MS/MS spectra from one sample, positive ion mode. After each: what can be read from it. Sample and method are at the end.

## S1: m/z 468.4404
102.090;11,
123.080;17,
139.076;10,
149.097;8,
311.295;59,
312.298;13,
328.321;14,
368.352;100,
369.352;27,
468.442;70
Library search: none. Formula: undetermined. Retention time: 335 s.

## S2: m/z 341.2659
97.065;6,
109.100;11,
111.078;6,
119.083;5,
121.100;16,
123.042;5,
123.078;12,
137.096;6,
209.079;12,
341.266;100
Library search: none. Formula: undetermined. By mass alone: 137.096 C9H13O+, 109.100 C8H13+, 97.065 C6H9O+. Retention time: 338 s.

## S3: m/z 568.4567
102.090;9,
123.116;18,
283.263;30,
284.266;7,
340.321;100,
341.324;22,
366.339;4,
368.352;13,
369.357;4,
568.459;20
C33H62NO6+; most likely C33H61NO6 as [M+H]+. No structure assigned. This scan alone may not settle the call. (p = 0.77). Retention time: 341 s.
Peak assignments: 102.090 C5H12NO+; 123.116 C9H15+; 283.263 C18H35O2+; 340.321 C21H42NO2+; 568.459 C33H62NO6+ precursor
Possible structures for C33H61NO6 [M+H]+ (probability): CCCCCCCCCCCCCCCCCC(=O)OCCN1C(C)(C)CC(OC(=O)CCC(=O)O)CC1(C)C (in silico), p=0.15; other, p=0.85

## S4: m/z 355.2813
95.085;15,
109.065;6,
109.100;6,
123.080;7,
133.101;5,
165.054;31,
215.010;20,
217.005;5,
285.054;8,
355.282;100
Ion formula probably C21H39O4+. Retention time: 342 s.

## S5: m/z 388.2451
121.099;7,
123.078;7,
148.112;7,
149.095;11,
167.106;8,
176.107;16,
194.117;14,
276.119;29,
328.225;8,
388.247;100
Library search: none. Formula: undetermined. By mass alone: 149.095 C10H13O+, 148.112 C10H14N+. Retention time: 345 s.

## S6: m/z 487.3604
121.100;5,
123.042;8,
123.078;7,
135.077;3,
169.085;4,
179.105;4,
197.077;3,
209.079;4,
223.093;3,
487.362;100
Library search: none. Formula: undetermined. By mass alone: 121.100 C9H13+. Retention time: 349 s.

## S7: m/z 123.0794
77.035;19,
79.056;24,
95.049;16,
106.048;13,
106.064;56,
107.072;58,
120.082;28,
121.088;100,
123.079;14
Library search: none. Formula: undetermined. Neutral losses: C2H4 to 95.049. By mass alone: 95.049 C6H7O+. Retention time: 352 s.

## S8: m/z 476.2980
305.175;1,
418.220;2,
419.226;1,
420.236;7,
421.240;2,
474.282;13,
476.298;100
Ion formula probably C25H43NNaO6+. This scan alone may not settle the call. Retention time: 352 s.

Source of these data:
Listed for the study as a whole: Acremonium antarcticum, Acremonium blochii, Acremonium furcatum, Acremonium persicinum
Acquired on: impact HD
Preparation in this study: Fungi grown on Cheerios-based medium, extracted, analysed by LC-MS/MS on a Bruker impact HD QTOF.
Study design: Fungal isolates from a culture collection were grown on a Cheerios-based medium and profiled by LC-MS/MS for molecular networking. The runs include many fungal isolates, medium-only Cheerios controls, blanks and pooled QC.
Medium: Cheerios-based medium
Method: LC-MS/MS, Bruker impact HD
Study: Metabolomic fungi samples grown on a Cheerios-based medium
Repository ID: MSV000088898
